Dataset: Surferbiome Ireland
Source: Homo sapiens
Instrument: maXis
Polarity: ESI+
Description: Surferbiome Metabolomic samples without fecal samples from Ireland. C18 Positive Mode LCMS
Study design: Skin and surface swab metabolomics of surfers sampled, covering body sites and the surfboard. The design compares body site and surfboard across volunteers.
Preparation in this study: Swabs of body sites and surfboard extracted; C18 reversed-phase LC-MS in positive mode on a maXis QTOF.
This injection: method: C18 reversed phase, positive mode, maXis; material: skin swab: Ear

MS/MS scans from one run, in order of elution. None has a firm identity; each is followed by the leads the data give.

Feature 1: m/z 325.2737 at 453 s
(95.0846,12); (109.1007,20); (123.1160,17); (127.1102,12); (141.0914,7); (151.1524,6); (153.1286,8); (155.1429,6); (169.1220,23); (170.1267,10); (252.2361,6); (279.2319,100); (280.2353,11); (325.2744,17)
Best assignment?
A weak lead: FA 18:2;O ethyl ester, C20H36O3, [M+H]+.
Fragment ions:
95.0846: C7H11+
109.1007: C8H13+
123.1160: C9H15+
141.0914: C8H13O2+
155.1429: C10H19O+
169.1220: C10H17O2+
279.2319: C18H31O2+ (C2H6O lost)
325.2744: C20H37O3+ precursor

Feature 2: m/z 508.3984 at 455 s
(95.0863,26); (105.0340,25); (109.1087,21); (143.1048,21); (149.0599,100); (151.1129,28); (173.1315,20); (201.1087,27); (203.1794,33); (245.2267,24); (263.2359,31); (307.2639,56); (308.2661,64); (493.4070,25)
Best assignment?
Best ion formula, uncertain: C30H54NO5+. A better scan would help confirm this.
Possible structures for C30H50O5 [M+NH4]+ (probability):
Cycloastragenol, CC(C)(O)C1CCC(C)(C2C(O)CC3(C)C4CC(O)C5C(C)(C)C(O)CCC56CC46CCC23C)O1, p=17%
CC1CC(C(C)(C)O)OC1C1C(O)CC2(C)C3CC(O)C4C(C)(C)C(O)CCC45CC35CCC12C, p=5%
something else, p=78%
Fragment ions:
95.0863: C7H11+
105.0340: C7H5O+
149.0599: C9H9O2+
173.1315: C13H17+
203.1794: C15H23+
245.2267: C18H29+
263.2359: C18H31O+
307.2639: C20H35O2+

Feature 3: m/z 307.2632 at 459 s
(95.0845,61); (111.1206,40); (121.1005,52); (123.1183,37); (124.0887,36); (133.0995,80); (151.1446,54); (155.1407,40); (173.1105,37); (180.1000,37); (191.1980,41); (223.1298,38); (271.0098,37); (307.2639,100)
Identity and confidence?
Composition C20H35O2+; not identified further. Some main peaks are unassigned, so the spectrum may be mixed.

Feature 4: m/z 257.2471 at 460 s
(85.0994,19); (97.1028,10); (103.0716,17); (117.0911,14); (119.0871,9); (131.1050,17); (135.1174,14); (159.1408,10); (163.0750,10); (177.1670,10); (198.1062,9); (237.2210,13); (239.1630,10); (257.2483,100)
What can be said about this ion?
Best ion formula, uncertain: C16H33O2+.

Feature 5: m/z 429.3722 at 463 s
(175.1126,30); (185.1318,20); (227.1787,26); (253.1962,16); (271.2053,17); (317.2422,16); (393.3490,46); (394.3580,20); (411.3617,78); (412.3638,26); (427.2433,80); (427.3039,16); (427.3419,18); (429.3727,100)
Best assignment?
Best ion formula, uncertain: C29H49O2+.

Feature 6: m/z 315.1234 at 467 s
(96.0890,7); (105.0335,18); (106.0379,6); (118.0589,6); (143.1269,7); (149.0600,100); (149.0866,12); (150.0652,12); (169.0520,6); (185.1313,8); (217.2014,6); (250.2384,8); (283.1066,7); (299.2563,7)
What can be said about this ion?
Likely formula C18H18O5 ([M+H]+, ion C18H19O5+).
Possible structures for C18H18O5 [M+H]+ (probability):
Diethylene glycol dibenzoate, O=C(OCCOCCOC(=O)c1ccccc1)c1ccccc1, p=43%
something else, p=57%
Fragment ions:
105.0335: C7H5O+
149.0600: C9H9O2+

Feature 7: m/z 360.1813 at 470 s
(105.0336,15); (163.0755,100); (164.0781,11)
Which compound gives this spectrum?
Composition C20H26NO5+; not identified further. A better scan would help confirm this.
Fragment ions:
105.0336: C7H5O+
163.0755: C10H11O2+

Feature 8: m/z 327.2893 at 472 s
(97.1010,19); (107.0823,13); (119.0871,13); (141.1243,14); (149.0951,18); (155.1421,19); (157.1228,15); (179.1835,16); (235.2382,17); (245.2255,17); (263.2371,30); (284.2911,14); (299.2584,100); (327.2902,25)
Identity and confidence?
Best ion formula, uncertain: C20H39O3+.
